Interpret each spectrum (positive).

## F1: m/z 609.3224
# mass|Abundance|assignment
84.0849|0.11|
129.1041|1.00|
173.1287|0.72|C8H17N2O2+
201.1241|0.24|C9H17N2O3+
209.0920|0.23|C10H13N2O3+
226.1176|0.70|
227.1026|0.11|C10H15N2O4+
244.1288|0.77|C10H18N3O4+
245.1308|0.14|
277.1541|0.11|
294.1793|0.50|
316.1512|0.20|C13H22N3O6+
409.2095|0.33|C19H29N4O6+
609.3231|0.70|precursor
Likely formula C28H44N6O9 ([M+H]+, ion C28H45N6O9+). Confidence 0.96. Retention time: 185 s.
Chance of each structure for C28H44N6O9 [M+H]+: 0.07 CC(C)CC(NC(=O)C(N)CO)C(=O)NC(CC(=O)O)C(=O)NC(CCCCN)C(=O)NC(Cc1ccccc1)C(=O)O (in silico); 0.06 CCC(C)C(NC(=O)C(N)CO)C(=O)NC(CC(=O)O)C(=O)NC(CCCCN)C(=O)NC(Cc1ccccc1)C(=O)O (in silico); 0.87 none of these

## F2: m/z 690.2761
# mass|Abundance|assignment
129.1081|0.21|
155.0808|0.12|C5H9N5O+•
186.1327|0.15|
213.0880|0.21|
215.1371|0.15|
219.1379|0.14|
226.1158|0.27|C5H16N5O5+
230.1137|1.00|C9H16N3O4+
231.1245|0.14|
242.1151|0.12|
330.1215|0.18|
435.1874|0.13|
687.3713|0.16|
688.3659|0.17|
Likely formula C27H43N7O12S ([M+H]+, ion C27H44N7O12S+). This scan alone may not settle the call. Confidence 0.73. Retention time: 169 s.

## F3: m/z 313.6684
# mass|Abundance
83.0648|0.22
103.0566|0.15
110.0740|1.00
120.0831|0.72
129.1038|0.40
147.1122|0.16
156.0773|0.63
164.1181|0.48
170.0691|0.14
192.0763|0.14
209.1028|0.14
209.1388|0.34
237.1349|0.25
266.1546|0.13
No formula scored well. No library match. Retention time: 174 s.

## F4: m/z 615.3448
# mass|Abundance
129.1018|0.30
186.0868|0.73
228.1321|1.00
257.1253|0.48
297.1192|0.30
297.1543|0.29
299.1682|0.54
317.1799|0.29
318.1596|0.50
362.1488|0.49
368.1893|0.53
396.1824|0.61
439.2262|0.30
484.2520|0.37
No formula scored well. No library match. Retention time: 188 s.

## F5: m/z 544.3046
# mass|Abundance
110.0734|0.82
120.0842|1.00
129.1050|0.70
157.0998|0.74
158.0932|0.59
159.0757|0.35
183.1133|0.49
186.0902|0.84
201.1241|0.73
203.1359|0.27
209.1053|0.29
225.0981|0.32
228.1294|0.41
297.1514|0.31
No formula scored well. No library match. Retention time: 188 s.

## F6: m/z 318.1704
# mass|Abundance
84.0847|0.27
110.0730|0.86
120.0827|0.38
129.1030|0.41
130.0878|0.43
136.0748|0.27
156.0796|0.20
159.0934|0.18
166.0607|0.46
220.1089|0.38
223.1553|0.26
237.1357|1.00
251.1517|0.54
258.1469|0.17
Low-mass fragments fit 129.1030 C6H13N2O+. No formula scored well. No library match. Retention time: 161 s.

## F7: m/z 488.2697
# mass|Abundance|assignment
110.0740|0.53|
120.0838|0.43|
129.1030|0.77|C6H13N2O+
130.0659|0.23|C9H8N+
159.0782|0.55|
170.0581|0.26|C8H10O4+•
171.1130|0.50|C8H15N2O2+
186.1230|0.21|
187.0720|0.80|C7H11N2O4+
197.1272|0.37|C8H15N5O+•
203.1402|0.40|C9H19N2O3+
226.1537|0.21|
258.1059|0.22|C5H16N5O7+
286.1355|1.00|C7H20N5O7+
Likely formula C21H37N5O8 ([M+H]+, ion C21H38N5O8+). This scan alone may not settle the call. Confidence 0.82. Retention time: 174 s.

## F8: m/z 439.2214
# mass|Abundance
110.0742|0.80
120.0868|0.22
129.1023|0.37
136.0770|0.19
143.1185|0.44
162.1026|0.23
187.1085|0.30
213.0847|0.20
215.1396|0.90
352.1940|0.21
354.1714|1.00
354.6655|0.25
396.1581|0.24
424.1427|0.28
Low-mass fragments fit 162.1026 C9H12N3+, 143.1185 C7H15N2O+. No formula scored well. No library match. Retention time: 164 s.

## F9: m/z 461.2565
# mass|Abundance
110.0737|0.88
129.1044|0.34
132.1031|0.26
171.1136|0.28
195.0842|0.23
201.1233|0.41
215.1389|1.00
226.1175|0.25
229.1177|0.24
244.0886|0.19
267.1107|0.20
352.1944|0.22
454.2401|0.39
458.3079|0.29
Low-mass fragments fit 132.1031 C6H14NO2+. No formula scored well. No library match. Retention time: 183 s.

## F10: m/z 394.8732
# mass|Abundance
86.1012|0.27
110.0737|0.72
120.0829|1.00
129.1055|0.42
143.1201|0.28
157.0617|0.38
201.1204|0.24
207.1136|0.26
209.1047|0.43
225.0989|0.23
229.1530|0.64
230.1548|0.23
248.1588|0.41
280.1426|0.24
No formula scored well. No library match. Retention time: 190 s.

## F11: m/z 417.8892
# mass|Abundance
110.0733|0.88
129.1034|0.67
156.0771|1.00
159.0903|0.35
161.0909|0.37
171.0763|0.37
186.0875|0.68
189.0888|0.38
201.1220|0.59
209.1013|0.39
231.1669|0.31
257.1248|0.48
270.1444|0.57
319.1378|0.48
Low-mass fragments fit 171.0763 C7H11N2O3+, 129.1034 C6H13N2O+. No formula scored well. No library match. Retention time: 170 s.

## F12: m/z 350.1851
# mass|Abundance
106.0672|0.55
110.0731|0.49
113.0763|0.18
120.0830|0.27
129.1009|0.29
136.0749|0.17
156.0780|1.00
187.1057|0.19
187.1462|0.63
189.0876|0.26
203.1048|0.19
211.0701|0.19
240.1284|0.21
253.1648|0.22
Best ion formula, uncertain: C21H24N3O2+. Much of the strong signal is not assigned to this ion. Retention time: 166 s.

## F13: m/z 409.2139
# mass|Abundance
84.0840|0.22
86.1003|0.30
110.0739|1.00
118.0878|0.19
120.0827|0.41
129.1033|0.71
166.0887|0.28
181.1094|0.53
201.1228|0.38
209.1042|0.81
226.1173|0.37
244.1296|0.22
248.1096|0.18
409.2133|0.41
Low-mass fragments fit 129.1033 C6H13N2O+. No formula scored well. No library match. Retention time: 171 s.

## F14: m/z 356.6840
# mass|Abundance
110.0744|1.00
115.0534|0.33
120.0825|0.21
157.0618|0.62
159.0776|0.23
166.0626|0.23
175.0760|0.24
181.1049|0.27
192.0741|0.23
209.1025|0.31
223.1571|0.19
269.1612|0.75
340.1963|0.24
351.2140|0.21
No formula scored well. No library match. Retention time: 191 s.

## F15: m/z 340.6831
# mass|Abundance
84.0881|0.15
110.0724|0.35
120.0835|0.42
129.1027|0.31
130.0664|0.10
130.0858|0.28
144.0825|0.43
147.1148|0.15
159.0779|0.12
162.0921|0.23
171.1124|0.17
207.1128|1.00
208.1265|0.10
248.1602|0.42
Low-mass fragments fit 129.1027 C6H13N2O+. No formula scored well. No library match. Retention time: 160 s.

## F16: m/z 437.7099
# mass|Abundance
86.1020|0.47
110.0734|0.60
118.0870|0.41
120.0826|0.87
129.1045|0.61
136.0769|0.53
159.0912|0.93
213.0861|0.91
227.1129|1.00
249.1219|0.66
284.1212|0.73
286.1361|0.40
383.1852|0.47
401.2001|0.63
Low-mass fragments fit 159.0912 C10H11N2+, 136.0769 C8H10NO+, 118.0870 C5H12NO2+. Commonly read as 159.0912 (tryptophan immonium), 136.0769 (tyrosine immonium), though other structures fit. No formula scored well. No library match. Retention time: 189 s.

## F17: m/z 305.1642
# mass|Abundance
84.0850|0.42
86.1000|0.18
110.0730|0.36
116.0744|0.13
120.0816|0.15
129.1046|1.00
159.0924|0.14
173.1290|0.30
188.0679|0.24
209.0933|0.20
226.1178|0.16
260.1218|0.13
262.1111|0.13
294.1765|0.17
Low-mass fragments fit 159.0924 C10H11N2+, 120.0816 C8H10N+. Commonly read as 120.0816 (phenylalanine immonium), though other structures fit. No formula scored well. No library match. Retention time: 172 s.

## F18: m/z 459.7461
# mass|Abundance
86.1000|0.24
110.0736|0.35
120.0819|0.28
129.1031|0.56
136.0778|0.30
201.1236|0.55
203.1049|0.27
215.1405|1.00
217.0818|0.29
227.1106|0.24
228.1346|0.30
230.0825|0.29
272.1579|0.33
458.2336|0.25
Low-mass fragments fit 129.1031 C6H13N2O+, 120.0819 C8H10N+. Commonly read as 120.0819 (phenylalanine immonium), though other structures fit. No formula scored well. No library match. Retention time: 177 s.

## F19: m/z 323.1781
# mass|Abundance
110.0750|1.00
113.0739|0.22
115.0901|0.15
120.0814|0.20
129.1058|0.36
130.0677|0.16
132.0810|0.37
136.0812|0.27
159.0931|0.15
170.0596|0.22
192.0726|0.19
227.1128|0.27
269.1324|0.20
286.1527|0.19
Low-mass fragments fit 132.0810 C9H10N+, 120.0814 C8H10N+. Commonly read as 120.0814 (phenylalanine immonium), though other structures fit. No formula scored well. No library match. Retention time: 168 s.

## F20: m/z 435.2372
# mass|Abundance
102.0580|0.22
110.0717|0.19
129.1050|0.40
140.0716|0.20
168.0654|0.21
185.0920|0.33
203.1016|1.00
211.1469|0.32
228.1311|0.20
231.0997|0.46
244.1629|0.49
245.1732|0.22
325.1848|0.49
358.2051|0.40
Likely magnesium adduct ion: MgC15H38N3O8Na+. Confidence 0.59. Retention time: 163 s.

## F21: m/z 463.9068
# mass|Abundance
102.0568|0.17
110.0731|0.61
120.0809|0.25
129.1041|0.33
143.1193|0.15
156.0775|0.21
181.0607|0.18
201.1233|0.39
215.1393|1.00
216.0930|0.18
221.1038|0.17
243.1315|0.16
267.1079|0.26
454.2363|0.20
Low-mass fragments fit 120.0809 C8H10N+. Commonly read as 120.0809 (phenylalanine immonium), though other structures fit. No formula scored well. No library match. Retention time: 181 s.

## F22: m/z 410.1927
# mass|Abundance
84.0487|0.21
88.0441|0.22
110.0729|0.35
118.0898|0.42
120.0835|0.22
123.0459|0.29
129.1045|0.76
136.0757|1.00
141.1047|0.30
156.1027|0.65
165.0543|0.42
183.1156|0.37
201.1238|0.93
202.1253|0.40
Best ion formula, uncertain: C19H28N3O7+. This scan alone may not settle the call. Retention time: 183 s.

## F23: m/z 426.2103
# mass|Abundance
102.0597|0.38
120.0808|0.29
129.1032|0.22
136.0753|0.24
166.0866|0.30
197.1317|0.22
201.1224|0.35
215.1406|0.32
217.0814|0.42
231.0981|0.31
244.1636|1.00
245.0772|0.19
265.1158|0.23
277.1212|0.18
Best ion formula, uncertain: C22H28N5O4+. This scan alone may not settle the call. Retention time: 170 s.

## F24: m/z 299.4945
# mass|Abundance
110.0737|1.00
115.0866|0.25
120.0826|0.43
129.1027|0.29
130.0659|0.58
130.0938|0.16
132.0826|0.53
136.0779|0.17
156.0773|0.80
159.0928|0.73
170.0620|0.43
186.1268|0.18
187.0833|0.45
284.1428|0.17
No formula scored well. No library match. Retention time: 171 s.

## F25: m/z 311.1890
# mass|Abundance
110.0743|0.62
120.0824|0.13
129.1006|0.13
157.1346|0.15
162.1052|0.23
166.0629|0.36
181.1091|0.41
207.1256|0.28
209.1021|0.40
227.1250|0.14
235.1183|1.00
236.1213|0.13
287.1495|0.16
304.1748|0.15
Low-mass fragments fit 157.1346 C8H17N2O+. No formula scored well. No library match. Retention time: 189 s.

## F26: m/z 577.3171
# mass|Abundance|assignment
129.1034|0.20|C6H13N2O+
159.1121|0.38|
171.0759|0.23|C7H11N2O3+
185.1285|0.76|C9H17N2O2+
186.1330|0.22|
187.1061|0.27|
201.0888|0.18|C9H9N6+
207.1000|0.59|C8H11N6O+
254.1499|1.00|C12H20N3O3+
256.1302|0.21|C11H18N3O4+
272.1606|0.53|C12H22N3O4+
274.1335|0.26|C18H16N3+
325.2184|0.35|
353.2188|0.29|
Likely formula C24H44N6O10 ([M+H]+, ion C24H45N6O10+). Likely class: Polypeptides. Confidence 0.85. Retention time: 167 s.

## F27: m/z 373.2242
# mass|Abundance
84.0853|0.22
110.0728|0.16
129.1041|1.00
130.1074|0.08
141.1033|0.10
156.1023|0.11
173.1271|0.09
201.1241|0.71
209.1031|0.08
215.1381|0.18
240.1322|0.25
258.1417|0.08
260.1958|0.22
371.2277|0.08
Low-mass fragments fit 156.1023 C8H14NO2+, 141.1033 C7H13N2O+. No formula scored well. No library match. Retention time: 171 s.

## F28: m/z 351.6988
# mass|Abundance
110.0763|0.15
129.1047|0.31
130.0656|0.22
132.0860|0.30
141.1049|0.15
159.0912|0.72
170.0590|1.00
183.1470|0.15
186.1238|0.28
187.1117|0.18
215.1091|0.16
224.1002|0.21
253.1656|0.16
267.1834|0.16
Low-mass fragments fit 130.0656 C9H8N+. Commonly read as 130.0656 (indole methylene), though other structures fit. No formula scored well. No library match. Retention time: 191 s.

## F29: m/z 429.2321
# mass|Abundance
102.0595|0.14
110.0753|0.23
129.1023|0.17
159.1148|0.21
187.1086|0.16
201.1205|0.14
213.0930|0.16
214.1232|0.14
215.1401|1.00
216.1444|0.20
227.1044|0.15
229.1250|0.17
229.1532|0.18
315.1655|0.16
Best ion formula, uncertain: C19H33N4O7+. This scan alone may not settle the call. Retention time: 162 s.

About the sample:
Species: Homo sapiens
Acquired on: maXis
Preparation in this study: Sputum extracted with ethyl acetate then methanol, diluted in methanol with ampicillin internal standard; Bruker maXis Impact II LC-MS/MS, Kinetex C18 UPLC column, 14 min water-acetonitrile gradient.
Sample metadata: extract: ethyl acetate and methanol; method: Bruker maXis Impact II, C18 reversed-phase LC-MS/MS; clinical group: cystic fibrosis; material: sputum
Title: Longitudinal CF Sputum Samples
